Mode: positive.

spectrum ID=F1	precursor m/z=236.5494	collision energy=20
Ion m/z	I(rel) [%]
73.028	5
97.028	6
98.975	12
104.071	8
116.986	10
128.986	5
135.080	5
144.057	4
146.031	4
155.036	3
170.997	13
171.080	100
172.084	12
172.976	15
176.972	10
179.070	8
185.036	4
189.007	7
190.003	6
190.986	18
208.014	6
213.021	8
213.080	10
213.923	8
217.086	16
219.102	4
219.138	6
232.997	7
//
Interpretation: Unknown.

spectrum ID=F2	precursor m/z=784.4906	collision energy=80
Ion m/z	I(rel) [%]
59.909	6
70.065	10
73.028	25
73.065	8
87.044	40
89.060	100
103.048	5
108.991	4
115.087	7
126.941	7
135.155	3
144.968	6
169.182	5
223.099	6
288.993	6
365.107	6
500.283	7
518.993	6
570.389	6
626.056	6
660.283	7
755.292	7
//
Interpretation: Likely HO-PEG17-OH, OCCOCCOCCOCCOCCOCCOCCOCCOCCOCCOCCOCCOCCOCCOCCOCCOCCO (C34H70O18, [M+NH4]+).
Ranked candidates for C34H70O18 [M+NH4]+: HO-PEG17-OH, OCCOCCOCCOCCOCCOCCOCCOCCOCCOCCOCCOCCOCCOCCOCCOCCOCCO: 0.87; not listed: 0.13

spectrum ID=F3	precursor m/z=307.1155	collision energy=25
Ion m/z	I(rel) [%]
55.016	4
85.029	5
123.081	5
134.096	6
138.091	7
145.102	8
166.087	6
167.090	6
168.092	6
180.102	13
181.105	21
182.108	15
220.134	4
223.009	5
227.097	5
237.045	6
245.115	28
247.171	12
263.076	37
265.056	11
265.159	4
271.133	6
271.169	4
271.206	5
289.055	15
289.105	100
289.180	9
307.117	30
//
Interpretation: Losses from the precursor: H2O to 289.105. Main product ions: 289.105 C14H18NaO5+, 245.115 C13H18NaO3+, 145.102 C11H13+. Ion formula probably C14H20NaO6+.

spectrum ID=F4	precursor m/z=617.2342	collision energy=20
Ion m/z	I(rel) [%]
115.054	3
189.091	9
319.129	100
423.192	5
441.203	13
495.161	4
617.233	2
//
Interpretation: Losses from the precursor: C6H8O6 to 441.203. Candidate ion formulas, none certain: C30H37N2O12+ (score 0.56, explains 60%). Top candidate: [M+H]+ of C30H36N2O12. Assuming C30H37N2O12+: assigned ions: 441.203 C24H29N2O6+, 319.129 C16H19N2O5+.

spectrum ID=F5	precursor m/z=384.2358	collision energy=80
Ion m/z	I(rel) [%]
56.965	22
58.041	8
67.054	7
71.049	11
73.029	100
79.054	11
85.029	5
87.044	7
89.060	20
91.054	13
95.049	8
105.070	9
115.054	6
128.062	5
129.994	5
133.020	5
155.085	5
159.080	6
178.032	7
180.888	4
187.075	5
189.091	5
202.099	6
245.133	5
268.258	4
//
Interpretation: Low-mass fragments fit 91.054 C7H7+, 89.060 C4H9O2+, 79.054 C6H7+, 73.029 C3H5O2+, 71.049 C4H7O+.

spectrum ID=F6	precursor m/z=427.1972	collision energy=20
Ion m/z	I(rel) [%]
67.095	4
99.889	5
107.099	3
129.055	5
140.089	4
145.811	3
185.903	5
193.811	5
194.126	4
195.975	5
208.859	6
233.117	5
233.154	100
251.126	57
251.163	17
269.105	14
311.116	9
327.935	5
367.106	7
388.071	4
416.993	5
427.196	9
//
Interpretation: Composition C21H31O9+; not identified further. A better scan would help confirm this.

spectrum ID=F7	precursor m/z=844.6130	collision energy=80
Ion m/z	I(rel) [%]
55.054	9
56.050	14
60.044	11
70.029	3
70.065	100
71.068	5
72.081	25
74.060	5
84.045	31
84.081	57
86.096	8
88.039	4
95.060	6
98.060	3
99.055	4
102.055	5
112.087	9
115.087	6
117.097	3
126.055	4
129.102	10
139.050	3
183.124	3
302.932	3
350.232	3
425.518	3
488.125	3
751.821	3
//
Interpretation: Low-mass fragments fit 84.081 C5H10N+, 84.045 C4H6NO+, 72.081 C4H10N+, 70.065 C4H8N+, 56.050 C3H6N+.

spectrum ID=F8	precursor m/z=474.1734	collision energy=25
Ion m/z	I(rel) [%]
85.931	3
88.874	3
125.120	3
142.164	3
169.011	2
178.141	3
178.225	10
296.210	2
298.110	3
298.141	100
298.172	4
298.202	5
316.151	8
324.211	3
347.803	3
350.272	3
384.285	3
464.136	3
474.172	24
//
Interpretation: Losses from the precursor: C6H8O6 to 298.141. Candidate ion formulas, none certain: C20H32N3O6S2+ (score 0.19, explains 49%).

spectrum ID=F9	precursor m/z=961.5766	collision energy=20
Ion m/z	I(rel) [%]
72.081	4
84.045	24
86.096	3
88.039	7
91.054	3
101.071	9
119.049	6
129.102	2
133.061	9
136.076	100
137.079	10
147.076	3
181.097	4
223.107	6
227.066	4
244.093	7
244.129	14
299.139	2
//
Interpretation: Low-mass fragments fit 136.076 C8H10NO+, 119.049 C8H7O+, 101.071 C4H9N2O+, 88.039 C3H6NO2+, 84.045 C4H6NO+.

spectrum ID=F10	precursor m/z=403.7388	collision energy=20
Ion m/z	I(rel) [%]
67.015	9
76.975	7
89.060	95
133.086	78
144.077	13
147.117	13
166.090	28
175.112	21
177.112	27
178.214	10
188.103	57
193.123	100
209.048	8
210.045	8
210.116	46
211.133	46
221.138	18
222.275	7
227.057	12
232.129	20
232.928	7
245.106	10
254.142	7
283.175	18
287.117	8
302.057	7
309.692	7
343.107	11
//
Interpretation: Low-mass fragments fit 144.077 C5H10N3O2+, 133.086 C6H13O3+, 89.060 C4H9O2+.

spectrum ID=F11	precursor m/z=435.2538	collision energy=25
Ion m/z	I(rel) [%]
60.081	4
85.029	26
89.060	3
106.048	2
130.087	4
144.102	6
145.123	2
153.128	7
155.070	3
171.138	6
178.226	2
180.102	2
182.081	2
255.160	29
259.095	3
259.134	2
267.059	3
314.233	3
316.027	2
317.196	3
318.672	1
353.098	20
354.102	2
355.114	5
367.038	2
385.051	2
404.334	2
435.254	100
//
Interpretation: Low-mass fragments fit 171.138 C10H19O2+, 144.102 C7H14NO2+, 130.087 C6H12NO2+, 85.029 C4H5O2+, 60.081 C3H10N+.

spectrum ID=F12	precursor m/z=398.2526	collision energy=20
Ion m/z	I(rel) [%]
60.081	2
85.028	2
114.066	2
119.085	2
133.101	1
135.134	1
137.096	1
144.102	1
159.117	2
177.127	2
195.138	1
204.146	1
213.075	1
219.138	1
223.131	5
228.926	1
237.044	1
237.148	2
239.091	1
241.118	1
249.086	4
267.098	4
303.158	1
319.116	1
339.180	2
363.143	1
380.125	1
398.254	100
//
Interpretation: Losses from the precursor: C3H9N to 339.180. Low-mass fragments fit 144.102 C7H14NO2+, 119.085 C9H11+, 114.066 C4H8N3O+, 85.028 C4H5O2+, 60.081 C3H10N+.

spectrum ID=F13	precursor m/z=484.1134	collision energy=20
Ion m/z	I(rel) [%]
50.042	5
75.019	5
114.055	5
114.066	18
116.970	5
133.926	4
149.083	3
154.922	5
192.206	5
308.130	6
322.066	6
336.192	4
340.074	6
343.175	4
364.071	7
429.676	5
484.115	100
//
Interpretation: Low-mass fragments fit 149.083 C7H9N4+, 114.066 C4H8N3O+, 114.055 C5H8NO2+.

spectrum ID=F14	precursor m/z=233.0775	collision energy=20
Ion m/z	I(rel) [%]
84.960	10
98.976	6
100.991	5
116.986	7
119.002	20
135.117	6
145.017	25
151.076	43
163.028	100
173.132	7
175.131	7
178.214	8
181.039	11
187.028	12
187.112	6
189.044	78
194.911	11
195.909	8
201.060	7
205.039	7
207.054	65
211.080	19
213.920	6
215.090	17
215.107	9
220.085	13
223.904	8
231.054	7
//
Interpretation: Low-mass fragments fit 151.076 C9H11O2+.

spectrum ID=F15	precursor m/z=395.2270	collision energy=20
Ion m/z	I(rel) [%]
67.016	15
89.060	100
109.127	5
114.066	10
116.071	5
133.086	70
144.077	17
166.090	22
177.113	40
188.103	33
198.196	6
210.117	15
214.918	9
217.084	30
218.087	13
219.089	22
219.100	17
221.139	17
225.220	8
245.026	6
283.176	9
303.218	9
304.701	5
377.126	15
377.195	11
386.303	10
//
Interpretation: Low-mass fragments fit 144.077 C5H10N3O2+, 133.086 C6H13O3+, 114.066 C4H8N3O+, 89.060 C4H9O2+.

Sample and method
Organism listed for the study: Homo sapiens
Dataset: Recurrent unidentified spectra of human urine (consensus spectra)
